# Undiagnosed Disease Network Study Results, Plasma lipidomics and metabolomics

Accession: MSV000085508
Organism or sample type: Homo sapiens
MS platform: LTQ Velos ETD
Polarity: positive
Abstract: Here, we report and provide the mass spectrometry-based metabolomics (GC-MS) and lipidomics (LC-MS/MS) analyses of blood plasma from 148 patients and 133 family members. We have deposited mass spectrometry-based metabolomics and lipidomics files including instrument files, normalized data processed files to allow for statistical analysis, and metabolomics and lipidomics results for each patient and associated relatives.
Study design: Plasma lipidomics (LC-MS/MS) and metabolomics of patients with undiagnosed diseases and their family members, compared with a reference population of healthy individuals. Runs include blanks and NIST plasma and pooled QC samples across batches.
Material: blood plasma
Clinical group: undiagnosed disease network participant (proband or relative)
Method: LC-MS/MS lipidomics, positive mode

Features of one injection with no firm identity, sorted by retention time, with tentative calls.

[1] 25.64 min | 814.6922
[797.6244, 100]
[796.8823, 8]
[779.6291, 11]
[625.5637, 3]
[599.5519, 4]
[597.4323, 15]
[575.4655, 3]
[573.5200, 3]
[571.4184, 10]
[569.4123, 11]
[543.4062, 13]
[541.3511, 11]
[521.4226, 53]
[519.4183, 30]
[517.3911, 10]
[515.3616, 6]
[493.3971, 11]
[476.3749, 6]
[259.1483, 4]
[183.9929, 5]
Tentative composition C51H92NO6+. Some main peaks are unassigned, so the spectrum may be mixed.

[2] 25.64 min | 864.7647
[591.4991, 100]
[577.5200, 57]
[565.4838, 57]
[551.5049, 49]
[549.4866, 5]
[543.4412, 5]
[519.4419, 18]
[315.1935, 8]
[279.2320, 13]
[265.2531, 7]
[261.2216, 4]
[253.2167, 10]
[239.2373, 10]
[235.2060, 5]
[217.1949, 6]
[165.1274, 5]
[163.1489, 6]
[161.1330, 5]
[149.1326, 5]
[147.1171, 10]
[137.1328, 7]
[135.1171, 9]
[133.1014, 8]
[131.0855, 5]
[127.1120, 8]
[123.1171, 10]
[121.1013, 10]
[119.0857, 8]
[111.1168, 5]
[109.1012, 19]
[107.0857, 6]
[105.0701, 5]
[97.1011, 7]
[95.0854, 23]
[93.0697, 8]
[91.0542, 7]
Tentative composition C53H102NO7+.
Peak assignments: 91.0542: C7H7+ | 93.0697: C7H9+ | 95.0854: C7H11+ | 97.1011: C7H13+ | 105.0701: C8H9+ | 107.0857: C8H11+ | 109.1012: C8H13+ | 111.1168: C8H15+ | 119.0857: C9H11+ | 121.1013: C9H13+ | 123.1171: C9H15+ | 127.1120: C8H15O+ | 131.0855: C10H11+ | 133.1014: C10H13+ | 135.1171: C10H15+ | 137.1328: C10H17+ | 147.1171: C11H15+ | 149.1326: C11H17+ | 161.1330: C12H17+ | 163.1489: C12H19+ | 165.1274: C11H17O+ | 217.1949: C16H25+ | 235.2060: C16H27O+ | 239.2373: C16H31O+ | 253.2167: C16H29O2+ | 265.2531: C18H33O+ | 279.2320: C18H31O2+ | 519.4419: C33H59O4+ | 549.4866: C35H65O4+ | 551.5049: C35H67O4+ | 565.4838: C35H65O5+ | 577.5200: C37H69O4+ | 591.4991: C37H67O5+

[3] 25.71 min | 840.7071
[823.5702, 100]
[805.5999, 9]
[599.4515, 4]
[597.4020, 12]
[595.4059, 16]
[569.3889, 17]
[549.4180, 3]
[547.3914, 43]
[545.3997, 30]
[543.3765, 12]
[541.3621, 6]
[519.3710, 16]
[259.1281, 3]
Tentative composition C53H94NO6+. This scan alone may not settle the call. Some main peaks are unassigned, so the spectrum may be mixed.

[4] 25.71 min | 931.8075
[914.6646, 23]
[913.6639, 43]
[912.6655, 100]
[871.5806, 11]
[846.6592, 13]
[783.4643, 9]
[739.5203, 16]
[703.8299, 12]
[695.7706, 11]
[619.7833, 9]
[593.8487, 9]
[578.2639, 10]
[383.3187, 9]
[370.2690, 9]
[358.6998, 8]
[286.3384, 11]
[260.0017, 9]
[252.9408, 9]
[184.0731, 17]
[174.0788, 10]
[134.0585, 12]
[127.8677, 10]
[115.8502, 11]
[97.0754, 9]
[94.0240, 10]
Tentative composition C57H107N2O7+. This ion alone may not settle the call.

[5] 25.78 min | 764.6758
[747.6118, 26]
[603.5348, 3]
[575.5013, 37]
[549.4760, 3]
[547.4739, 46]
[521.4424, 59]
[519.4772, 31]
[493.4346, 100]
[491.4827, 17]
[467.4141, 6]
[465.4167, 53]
Ion formula C47H90NO6+; adduct and structure open. Class: Glycerolipids.
Peak assignments: 491.4827: C33H63O2+ | 519.4772: C34H63O3+ | 521.4424: C32H59NO4+• | 547.4739: C35H63O4+ | 575.5013: C37H67O4+

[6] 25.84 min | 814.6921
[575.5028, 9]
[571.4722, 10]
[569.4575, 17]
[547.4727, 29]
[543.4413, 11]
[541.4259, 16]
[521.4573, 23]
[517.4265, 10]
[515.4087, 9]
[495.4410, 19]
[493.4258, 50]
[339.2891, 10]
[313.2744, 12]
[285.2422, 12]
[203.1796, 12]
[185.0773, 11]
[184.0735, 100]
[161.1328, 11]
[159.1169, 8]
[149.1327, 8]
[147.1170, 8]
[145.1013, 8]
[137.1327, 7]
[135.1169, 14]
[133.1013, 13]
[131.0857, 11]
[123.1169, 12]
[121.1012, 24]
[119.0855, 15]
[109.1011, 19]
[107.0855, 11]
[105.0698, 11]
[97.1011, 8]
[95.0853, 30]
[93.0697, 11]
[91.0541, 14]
Small ions: 161.1328 C12H17+, 159.1169 C12H15+, 149.1327 C11H17+, 147.1170 C11H15+, 145.1013 C11H13+, 137.1327 C10H17+, 135.1169 C10H15+, 133.1013 C10H13+, 131.0857 C10H11+, 123.1169 C9H15+, 121.1012 C9H13+, 119.0855 C9H11+, 109.1011 C8H13+, 107.0855 C8H11+, 105.0698 C8H9+, 97.1011 C7H13+, 95.0853 C7H11+, 93.0697 C7H9+, 91.0541 C7H7+.

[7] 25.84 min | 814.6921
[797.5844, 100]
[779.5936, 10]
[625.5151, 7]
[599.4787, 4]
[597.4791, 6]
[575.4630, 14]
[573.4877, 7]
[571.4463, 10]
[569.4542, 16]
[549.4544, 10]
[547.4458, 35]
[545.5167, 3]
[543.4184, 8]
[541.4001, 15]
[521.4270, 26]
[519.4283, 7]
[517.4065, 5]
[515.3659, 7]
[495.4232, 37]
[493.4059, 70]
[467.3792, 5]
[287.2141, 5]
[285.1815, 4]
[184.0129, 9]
Tentative composition C51H92NO6+. Some main peaks are unassigned, so the spectrum may be mixed.

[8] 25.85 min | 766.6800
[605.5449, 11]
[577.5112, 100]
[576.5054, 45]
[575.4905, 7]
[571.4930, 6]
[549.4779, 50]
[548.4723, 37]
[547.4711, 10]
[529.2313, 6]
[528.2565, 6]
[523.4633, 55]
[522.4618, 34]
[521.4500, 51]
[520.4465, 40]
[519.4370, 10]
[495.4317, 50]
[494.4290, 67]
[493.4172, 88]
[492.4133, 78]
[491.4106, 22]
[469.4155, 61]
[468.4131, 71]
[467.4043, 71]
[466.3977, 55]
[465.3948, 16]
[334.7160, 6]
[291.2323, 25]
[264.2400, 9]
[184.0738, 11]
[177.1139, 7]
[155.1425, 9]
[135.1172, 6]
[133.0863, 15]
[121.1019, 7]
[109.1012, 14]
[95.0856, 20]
Small ions: 135.1172 C10H15+, 133.0863 C6H13O3+, 121.1019 C9H13+, 109.1012 C8H13+, 95.0856 C7H11+.

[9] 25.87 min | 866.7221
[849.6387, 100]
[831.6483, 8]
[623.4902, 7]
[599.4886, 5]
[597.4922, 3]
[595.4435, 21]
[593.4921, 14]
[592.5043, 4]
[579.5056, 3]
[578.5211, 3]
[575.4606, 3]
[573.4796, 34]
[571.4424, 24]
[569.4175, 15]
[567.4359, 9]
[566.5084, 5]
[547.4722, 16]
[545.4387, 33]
Ion formula C55H96NO6+; adduct and structure open. Some main peaks are unassigned, so the spectrum may be mixed.

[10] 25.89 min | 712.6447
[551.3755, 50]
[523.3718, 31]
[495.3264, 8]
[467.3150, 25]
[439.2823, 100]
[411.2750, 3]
Tentative composition C43H86NO6+. Some main peaks are unassigned, so the spectrum may be mixed.

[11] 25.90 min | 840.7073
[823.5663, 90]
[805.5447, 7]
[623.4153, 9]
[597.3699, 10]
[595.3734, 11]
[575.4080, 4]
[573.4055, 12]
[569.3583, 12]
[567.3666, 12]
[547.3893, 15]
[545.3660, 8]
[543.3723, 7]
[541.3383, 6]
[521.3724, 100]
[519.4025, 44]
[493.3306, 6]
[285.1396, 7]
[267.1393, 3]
Tentative composition C53H94NO6+. Class: Glycerolipids.
Peak assignments: 519.4025: C32H55O5+ | 521.3724: C30H51NO6+• | 547.3893: C32H53NO6+• | 573.4055: C34H55NO6+•

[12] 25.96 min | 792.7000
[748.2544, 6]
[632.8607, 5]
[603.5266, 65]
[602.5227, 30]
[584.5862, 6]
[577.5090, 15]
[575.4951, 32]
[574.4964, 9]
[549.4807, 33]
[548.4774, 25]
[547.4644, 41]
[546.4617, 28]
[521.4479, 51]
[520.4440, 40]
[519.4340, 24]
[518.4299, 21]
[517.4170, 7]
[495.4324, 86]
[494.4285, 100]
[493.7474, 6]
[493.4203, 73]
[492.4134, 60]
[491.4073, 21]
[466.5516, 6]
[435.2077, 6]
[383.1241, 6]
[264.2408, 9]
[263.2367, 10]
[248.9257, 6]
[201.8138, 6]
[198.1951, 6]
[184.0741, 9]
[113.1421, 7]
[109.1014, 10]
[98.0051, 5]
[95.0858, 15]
Small ions: 109.1014 C8H13+, 95.0858 C7H11+.

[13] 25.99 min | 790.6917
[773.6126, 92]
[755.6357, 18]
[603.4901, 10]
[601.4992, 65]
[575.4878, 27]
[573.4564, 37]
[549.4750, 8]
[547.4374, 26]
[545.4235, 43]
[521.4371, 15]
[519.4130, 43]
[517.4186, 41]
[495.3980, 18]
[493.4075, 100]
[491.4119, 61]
Ion formula C49H92NO6+; adduct and structure open. This scan alone may not settle the call. Some main peaks are unassigned, so the spectrum may be mixed.

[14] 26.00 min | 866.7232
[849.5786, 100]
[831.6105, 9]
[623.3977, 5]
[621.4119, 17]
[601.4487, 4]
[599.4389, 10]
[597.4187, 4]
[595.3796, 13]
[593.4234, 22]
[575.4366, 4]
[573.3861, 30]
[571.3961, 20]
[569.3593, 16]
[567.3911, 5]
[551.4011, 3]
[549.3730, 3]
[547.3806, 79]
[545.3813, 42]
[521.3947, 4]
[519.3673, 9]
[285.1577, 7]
Tentative composition C55H96NO6+. Some main peaks are unassigned, so the spectrum may be mixed.

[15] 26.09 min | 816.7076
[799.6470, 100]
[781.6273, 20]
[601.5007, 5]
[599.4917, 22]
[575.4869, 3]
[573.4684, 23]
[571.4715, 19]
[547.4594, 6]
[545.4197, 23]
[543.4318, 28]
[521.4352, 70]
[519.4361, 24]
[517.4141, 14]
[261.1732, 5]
Ion formula C51H94NO6+; adduct and structure open. Some main peaks are unassigned, so the spectrum may be mixed.

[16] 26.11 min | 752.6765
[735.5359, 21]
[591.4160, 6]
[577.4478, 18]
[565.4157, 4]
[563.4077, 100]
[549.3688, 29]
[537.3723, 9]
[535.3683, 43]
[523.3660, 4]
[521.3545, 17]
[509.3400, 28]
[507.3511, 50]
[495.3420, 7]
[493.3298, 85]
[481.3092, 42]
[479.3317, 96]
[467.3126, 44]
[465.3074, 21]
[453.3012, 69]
Ion formula C46H90NO6+; adduct and structure open. This scan alone may not settle the call. Some main peaks are unassigned, so the spectrum may be mixed.
